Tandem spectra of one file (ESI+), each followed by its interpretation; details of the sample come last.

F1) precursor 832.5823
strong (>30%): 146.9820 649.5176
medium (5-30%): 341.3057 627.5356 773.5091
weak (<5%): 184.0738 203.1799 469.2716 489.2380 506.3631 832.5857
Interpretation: Tentatively the lipid PC 38:4 (C46H84NO8P, [M+Na]+). Confidence 0.50. Retention 20.8 min.
Annotated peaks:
- 146.9820: C2H5NaO4P+
- 341.3057: C21H41O3+
- 489.2380: C25H39NaO6P+
- 773.5091: C43H75NaO8P+ (C3H9N lost)
- 832.5857: C46H84NNaO8P+ (precursor)

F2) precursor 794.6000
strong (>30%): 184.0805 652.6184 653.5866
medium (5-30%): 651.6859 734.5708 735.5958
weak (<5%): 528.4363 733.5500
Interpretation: Best ion formula, uncertain: C46H85NO7P+. Retention 20.7 min.

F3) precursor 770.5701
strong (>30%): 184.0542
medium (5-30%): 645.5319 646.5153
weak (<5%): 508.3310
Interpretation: Best ion formula, uncertain: C43H81NO8P+. This scan alone may not settle the call. Much of the strong signal is not assigned to this ion. Retention 18.1 min.

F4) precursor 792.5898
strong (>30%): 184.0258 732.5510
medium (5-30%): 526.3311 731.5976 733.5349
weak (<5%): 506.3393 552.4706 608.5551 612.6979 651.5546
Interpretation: Best ion formula, uncertain: C46H83NO7P+. Retention 19.9 min.

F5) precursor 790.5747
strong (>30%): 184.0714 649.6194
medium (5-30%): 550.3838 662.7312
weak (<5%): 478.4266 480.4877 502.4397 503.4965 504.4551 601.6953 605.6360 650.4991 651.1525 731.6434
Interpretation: Best ion formula, uncertain: C46H81NO7P+. Retention 19.2 min.

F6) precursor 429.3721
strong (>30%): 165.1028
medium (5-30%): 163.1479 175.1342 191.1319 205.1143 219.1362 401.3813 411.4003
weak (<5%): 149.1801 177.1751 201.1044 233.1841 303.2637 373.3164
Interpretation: Ion formula C29H49O2+; adduct and structure open. This scan alone may not settle the call. Much of the strong signal is not assigned to this ion. Retention 19.0 min.

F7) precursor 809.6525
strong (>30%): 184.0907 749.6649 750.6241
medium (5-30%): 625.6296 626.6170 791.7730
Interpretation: Best ion formula, uncertain: C47H90N2O6P+. This scan alone may not settle the call. Retention 21.1 min.

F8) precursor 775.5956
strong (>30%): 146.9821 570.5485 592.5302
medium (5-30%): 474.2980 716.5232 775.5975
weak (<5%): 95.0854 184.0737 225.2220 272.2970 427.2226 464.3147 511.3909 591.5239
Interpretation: Best ion formula, uncertain: C42H84N2O8P+. Class: Glycerophospholipids. This scan alone may not settle the call. Confidence 0.80. Retention 19.4 min.
Annotated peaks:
- 474.2980: C24H45NO6P+
- 592.5302: C37H70NO4+ (C5H14NO4P lost)
- 716.5232: C39H75NO8P+ (C3H9N lost)
- 775.5975: C42H84N2O8P+ (precursor)

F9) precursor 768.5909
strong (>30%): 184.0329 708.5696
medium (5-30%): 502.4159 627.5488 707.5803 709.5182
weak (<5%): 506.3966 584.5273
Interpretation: Best ion formula, uncertain: C44H83NO7P+. Confidence 0.64. Retention 20.2 min.
Annotated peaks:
- 627.5488: C38H76O4P+ (C6H7NO3 lost)
- 708.5696: C42H79NO5P+ (C2H4O2 lost)
- 709.5182: C41H74O7P+ (C3H9N lost)

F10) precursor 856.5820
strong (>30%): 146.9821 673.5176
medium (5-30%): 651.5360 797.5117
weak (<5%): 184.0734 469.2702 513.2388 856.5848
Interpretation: Tentatively the lipid PC 40:6 (C48H84NO8P, [M+Na]+). Confidence 0.61. Retention 20.2 min.
Annotated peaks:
- 146.9821: C2H5NaO4P+
- 513.2388: C27H39NaO6P+
- 797.5117: C45H75NaO8P+ (C3H9N lost)
- 856.5848: C48H84NNaO8P+ (precursor)

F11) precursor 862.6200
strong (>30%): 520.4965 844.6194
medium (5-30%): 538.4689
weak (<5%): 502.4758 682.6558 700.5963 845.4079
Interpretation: Tentatively the lipid Hex2Cer 34:1;O2 (C46H87NO13, [M+H]+). This scan alone may not settle the call. Confidence 0.58. Retention 18.3 min.
Annotated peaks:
- 844.6194: C46H86NO12+ (H2O lost)

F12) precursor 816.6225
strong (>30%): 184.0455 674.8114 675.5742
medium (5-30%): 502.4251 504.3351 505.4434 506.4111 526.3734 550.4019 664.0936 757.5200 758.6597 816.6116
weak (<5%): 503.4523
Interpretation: Best ion formula, uncertain: C44H87N3O8P+. This ion alone may not settle the call. Retention 19.2 min.

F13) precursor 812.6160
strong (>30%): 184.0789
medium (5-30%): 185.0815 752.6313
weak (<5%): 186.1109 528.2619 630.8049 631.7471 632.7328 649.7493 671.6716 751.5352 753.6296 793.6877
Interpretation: Ion formula C46H87NO8P+; adduct and structure open. Much of the strong signal is not assigned to this ion. Retention 21.1 min.

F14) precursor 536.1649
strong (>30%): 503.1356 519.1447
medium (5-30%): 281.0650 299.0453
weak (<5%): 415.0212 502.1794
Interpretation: Likely siloxane background ion. This scan alone may not settle the call. Confidence 0.93. Retention 18.7 min.

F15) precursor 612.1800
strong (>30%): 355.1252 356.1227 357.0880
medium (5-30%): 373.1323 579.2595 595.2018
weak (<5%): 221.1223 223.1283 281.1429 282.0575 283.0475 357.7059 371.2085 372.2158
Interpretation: Likely siloxane background ion. This scan alone may not settle the call. Confidence 0.83. Retention 20.5 min.

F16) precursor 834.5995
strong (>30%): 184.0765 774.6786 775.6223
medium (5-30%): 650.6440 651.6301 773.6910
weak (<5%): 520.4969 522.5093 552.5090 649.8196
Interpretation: Best ion formula, uncertain: C48H85NO8P+. This scan alone may not settle the call. Much of the strong signal is not assigned to this ion. Retention 19.8 min.

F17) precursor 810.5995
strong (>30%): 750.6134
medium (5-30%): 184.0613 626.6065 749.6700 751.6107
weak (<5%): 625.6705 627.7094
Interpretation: Probably PC 38:4, C46H84NO8P, as [M+H]+. Confidence 0.81. Retention 20.9 min.
Annotated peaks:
- 184.0613: C8H10NO4+
- 626.6065: C39H80NO4+ (C7H5O4P lost)

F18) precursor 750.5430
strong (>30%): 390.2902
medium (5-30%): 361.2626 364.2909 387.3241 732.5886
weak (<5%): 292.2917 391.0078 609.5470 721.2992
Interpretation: Best ion formula, uncertain: C43H77NO7P+. Class: Glycerophospholipids. This scan alone may not settle the call. Confidence 0.81. Retention 20.3 min.
Annotated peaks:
- 361.2626: C22H35NO3+•

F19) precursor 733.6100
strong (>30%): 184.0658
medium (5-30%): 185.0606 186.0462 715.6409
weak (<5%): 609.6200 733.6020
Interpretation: Ranked ion formulas (unconfirmed): C42H86O7P+ (score 0.35, explains 82%). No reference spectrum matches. Retention 20.3 min.

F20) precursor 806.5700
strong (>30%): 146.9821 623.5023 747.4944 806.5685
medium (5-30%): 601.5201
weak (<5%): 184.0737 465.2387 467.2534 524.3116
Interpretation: Probably PC 36:3, C44H82NO8P, as [M+Na]+. Confidence 0.83. Retention 19.1 min.
Annotated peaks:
- 146.9821: C2H5NaO4P+
- 747.4944: C41H73NaO8P+ (C3H9N lost)
- 806.5685: C44H82NNaO8P+ (precursor)

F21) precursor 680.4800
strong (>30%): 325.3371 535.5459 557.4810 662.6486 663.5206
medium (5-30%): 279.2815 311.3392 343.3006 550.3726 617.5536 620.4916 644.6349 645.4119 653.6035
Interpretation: Best ion formula, uncertain: C42H67NO4P+. This ion alone may not settle the call. Retention 21.2 min.

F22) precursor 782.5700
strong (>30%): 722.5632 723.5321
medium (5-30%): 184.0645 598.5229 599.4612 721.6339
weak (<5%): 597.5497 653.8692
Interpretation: Tentatively the lipid PC 36:4 (C44H80NO8P, [M+H]+). Confidence 0.69. Retention 19.1 min.
Annotated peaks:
- 598.5229: C39H68NO3+ (C5H13O5P lost)
- 722.5632: C43H79O6P+•
- 723.5321: C42H76O7P+ (C2H5NO lost)

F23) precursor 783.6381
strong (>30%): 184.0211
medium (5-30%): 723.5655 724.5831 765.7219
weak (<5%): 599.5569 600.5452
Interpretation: Ion formula C45H88N2O6P+; adduct and structure open. This scan alone may not settle the call. Much of the strong signal is not assigned to this ion. Retention 20.7 min.

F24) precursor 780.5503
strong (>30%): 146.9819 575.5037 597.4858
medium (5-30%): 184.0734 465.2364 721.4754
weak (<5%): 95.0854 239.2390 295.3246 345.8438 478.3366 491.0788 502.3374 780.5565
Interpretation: Likely formula C42H80NO8P ([M+Na]+, ion C42H80NNaO8P+). Class: Glycerophospholipids. Confidence 0.83. Retention 19.1 min.
Annotated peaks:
- 146.9819: C2H5NaO4P+
- 465.2364: C23H39NaO6P+
- 721.4754: C39H71NaO8P+ (C3H9N lost)
- 780.5565: C42H80NNaO8P+ (precursor)

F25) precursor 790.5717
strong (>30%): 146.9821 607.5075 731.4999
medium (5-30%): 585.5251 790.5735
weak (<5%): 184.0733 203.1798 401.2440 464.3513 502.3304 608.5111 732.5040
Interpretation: Likely formula C44H82NO7P ([M+Na]+, ion C44H82NNaO7P+). Class: Glycerophospholipids. Confidence 0.75. Retention 20.0 min.
Annotated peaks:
- 146.9821: C2H5NaO4P+
- 731.4999: C41H73NaO7P+ (C3H9N lost)
- 790.5735: C44H82NNaO7P+ (precursor)

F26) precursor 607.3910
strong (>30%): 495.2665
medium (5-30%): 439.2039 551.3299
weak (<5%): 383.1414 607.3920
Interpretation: Likely formula C38H55O4P ([M+H]+, ion C38H56O4P+). Class: Organic phosphoric acids and derivatives. Confidence 0.88. Retention 21.1 min.
Candidates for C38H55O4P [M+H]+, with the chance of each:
- 16% CC(C)(C)c1ccc(OP(=O)(Oc2ccc(C(C)(C)C)cc2C(C)(C)C)Oc2ccc(C(C)(C)C)cc2C(C)(C)C)cc1 (in silico)
- 4% (2-tert-butylphenyl) bis(2,4-ditert-butylphenyl) phosphate, CC(C)(C)c1ccc(OP(=O)(Oc2ccccc2C(C)(C)C)Oc2ccc(C(C)(C)C)cc2C(C)(C)C)c(C(C)(C)C)c1
- 80% other
Annotated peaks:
- 439.2039: C26H32O4P+ (C12H24 lost)
- 495.2665: C30H40O4P+ (C8H16 lost)
- 551.3299: C34H48O4P+ (C4H8 lost)
- 607.3920: C38H56O4P+ (precursor)

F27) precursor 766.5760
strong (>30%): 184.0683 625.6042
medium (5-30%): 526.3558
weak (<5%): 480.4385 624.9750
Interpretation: Best ion formula, uncertain: C44H81NO7P+. Much of the strong signal is not assigned to this ion. Retention 19.6 min.

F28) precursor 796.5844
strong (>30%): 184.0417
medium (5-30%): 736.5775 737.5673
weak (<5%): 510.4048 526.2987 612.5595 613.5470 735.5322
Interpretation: Best ion formula, uncertain: C45H83NO8P+. This scan alone may not settle the call. Much of the strong signal is not assigned to this ion. Retention 19.7 min.

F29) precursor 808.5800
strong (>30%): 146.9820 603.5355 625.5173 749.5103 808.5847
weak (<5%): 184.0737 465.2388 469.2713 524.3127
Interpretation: Best ion formula, uncertain: C44H84NNaO8P+. Class: Glycerophospholipids. Confidence 0.64. Retention 20.8 min.
Annotated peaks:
- 146.9820: C2H5NaO4P+
- 749.5103: C41H75NaO8P+ (C3H9N lost)
- 808.5847: C44H84NNaO8P+ (precursor)

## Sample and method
MS platform: LTQ Velos ETD
Study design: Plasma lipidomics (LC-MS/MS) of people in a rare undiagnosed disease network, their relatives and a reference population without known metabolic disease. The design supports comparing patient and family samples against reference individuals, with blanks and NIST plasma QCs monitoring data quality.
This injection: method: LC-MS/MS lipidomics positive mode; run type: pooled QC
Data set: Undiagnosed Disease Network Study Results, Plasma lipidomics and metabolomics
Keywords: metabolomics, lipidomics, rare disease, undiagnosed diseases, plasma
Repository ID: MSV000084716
